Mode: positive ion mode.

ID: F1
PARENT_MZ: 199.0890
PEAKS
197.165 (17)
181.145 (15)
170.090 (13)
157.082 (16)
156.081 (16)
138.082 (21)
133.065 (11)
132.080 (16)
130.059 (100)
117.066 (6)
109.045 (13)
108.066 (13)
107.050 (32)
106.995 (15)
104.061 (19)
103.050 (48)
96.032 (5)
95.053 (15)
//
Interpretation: Losses from the precursor: HNCO to 156.081. Low-mass fragments fit 107.050 C7H7O+. RT 531 s.

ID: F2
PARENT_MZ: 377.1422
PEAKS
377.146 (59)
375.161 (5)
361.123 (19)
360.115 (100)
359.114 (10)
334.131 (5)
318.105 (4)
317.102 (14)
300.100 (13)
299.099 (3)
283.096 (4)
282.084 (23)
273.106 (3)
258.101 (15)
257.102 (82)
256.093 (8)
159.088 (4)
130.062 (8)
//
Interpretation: [M+H]+ of C17H20N4O6, probably Riboflavin, Cc1cc2nc3c(=O)[nH]c(=O)nc-3n(CC(O)C(O)C(O)CO)c2cc1C. Likely class: Pteridines and derivatives. RT 544 s.
Chance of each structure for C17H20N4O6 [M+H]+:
  Riboflavin, Cc1cc2nc3c(=O)[nH]c(=O)nc-3n(CC(O)C(O)C(O)CO)c2cc1C 0.73
  Cc1cc(CC(O)C(O)C(O)CO)c2nc3[nH]c(=O)[nH]c(=O)c3nc2c1C 0.05
  not listed 0.22
Annotated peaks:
  159.088 = C5H11N4O2+
  360.115 = C17H18N3O6+ (loss of NH3)
  361.123 = C17H19N3O6+•
  377.146 = C17H21N4O6+ (precursor)

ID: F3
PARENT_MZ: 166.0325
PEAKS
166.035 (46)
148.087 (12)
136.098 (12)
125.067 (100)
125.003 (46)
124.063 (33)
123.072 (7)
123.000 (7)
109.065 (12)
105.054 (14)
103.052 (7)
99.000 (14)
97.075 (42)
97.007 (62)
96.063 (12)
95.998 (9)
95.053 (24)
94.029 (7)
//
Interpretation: Low-mass fragments fit 94.029 C5H4NO+. RT 569 s.

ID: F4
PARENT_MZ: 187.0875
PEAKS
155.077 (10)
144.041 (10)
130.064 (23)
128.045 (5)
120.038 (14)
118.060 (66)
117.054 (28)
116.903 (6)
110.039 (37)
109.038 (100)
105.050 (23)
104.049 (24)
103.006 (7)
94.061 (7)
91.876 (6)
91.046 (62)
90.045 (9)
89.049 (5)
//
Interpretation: Low-mass fragments fit 130.064 C9H8N+, 104.049 C7H6N+. Often a marker: 130.064 (indole methylene); isomers are possible. RT 575 s.

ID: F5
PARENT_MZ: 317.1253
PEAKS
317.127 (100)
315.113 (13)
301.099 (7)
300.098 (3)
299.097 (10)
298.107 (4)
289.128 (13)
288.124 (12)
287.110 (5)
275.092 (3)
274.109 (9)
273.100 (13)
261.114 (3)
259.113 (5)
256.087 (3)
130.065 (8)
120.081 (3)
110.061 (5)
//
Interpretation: Losses from the precursor: CO to 289.128. Low-mass fragments fit 130.065 C9H8N+, 120.081 C8H10N+. Often a marker: 130.065 (indole methylene), 120.081 (phenylalanine immonium); isomers are possible. RT 538 s.

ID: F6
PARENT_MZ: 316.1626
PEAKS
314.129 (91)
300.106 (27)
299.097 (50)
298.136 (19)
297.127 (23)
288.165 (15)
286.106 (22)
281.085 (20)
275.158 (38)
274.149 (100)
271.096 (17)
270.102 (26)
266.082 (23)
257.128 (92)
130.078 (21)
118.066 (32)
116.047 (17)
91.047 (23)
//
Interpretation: Losses from the precursor: CO to 288.165, C2H2O to 274.149. Low-mass fragments fit 118.066 C8H8N+. RT 555 s.

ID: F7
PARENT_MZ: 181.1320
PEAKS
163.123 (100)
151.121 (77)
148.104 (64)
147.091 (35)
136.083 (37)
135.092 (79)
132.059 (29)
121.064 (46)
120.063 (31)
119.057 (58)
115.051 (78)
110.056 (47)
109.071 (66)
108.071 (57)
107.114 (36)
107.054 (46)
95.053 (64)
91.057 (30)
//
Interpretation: Losses from the precursor: CH2O to 151.121. RT 575 s.

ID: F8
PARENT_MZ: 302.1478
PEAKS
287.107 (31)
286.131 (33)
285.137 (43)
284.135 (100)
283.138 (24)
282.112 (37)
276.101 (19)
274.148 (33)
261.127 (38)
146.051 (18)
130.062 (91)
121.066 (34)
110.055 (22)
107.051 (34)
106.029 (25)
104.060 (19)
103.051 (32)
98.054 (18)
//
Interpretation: Losses from the precursor: H2O to 284.135. RT 541 s.

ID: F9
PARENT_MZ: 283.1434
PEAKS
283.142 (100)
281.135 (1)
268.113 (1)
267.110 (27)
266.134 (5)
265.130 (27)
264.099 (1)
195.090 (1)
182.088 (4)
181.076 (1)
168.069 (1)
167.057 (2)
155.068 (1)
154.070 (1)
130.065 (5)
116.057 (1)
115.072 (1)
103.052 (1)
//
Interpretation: C17H19N2O2+; most likely C17H18N2O2 as [M+H]+. No structure assigned. RT 533 s.
Chance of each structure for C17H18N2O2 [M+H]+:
  Cc1ccc2c(=O)[nH]c(-c3ccc(C(C)(C)O)cc3)cn12 0.13
  not listed 0.87
Annotated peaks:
  130.065 = C9H8N+
  181.076 = C12H9N2+
  265.130 = C17H17N2O+ (loss of H2O)
  267.110 = C16H15N2O2+ (loss of CH4)
  283.142 = C17H19N2O2+ (precursor)

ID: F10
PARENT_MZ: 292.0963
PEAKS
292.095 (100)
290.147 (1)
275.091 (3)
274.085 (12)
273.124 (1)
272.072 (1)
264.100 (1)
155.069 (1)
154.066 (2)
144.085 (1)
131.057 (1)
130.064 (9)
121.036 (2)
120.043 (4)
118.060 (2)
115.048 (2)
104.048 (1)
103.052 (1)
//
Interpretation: C18H14NO3+; most likely C18H13NO3 as [M+H]+. No structure assigned. RT 536 s.
Annotated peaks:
  104.048 = C7H6N+
  120.043 = C7H6NO+
  130.064 = C9H8N+
  264.100 = C17H14NO2+ (loss of CO)
  274.085 = C18H12NO2+ (loss of H2O)
  292.095 = C18H14NO3+ (precursor)

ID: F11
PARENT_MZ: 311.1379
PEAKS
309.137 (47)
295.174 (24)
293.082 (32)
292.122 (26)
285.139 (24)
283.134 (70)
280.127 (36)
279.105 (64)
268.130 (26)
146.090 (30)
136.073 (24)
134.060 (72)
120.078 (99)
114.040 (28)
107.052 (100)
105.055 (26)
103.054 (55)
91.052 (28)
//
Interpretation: Best ion formula, uncertain: C18H19N2O3+. A better scan would help confirm this. Much of the strong signal is not assigned to this ion. RT 535 s.

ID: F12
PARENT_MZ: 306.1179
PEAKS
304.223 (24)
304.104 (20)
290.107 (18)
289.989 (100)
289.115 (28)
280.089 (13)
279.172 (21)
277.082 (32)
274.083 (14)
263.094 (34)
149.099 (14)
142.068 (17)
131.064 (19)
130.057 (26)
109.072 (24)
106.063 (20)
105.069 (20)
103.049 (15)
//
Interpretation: Low-mass fragments fit 103.049 C3H7N2O2+. RT 564 s.

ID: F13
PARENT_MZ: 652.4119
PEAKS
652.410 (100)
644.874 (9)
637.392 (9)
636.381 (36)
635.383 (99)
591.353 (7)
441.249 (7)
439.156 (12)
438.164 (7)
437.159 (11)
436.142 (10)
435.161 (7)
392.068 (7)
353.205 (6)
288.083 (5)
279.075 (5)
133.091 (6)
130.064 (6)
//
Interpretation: Best ion formula, uncertain: C28H62NO15+. This spectrum alone may not be enough to confirm it. RT 531 s.
Annotated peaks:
  591.353 = C26H55O14+ (loss of C2H7NO)
  635.383 = C28H59O15+ (loss of NH3)
  636.381 = C27H58NO15+ (loss of CH4)
  652.410 = C28H62NO15+ (precursor)

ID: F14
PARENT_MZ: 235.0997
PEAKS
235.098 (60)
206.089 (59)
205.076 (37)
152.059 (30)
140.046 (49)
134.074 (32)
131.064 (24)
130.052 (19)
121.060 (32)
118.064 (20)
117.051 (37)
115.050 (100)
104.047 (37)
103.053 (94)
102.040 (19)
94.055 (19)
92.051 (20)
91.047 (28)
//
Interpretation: Low-mass fragments fit 118.064 C8H8N+, 103.053 C8H7+. RT 573 s.

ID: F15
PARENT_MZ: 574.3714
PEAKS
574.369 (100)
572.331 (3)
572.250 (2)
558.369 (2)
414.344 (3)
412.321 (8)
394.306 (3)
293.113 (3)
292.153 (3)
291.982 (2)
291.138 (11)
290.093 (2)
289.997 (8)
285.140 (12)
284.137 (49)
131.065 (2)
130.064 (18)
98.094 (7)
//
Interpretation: Best ion formula, uncertain: C33H52NO7+. A better scan would help confirm this. RT 563 s.

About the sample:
Organism or sample type: Bacteria (unidentified marine isolate)
Mass spectrometer: micrOTOF-Q II
Preparation in this study: Cultures in A1 liquid medium extracted with ethyl acetate; reverse phase C18 LC-MS on micrOTOF-Q II, electrospray positive mode.
Sample metadata: extract: ethyl acetate; material: bacterial culture extract; insecticidal activity class: C; medium: A1 liquid medium; method: C18 reverse phase, ESI positive, micrOTOF-Q II
Data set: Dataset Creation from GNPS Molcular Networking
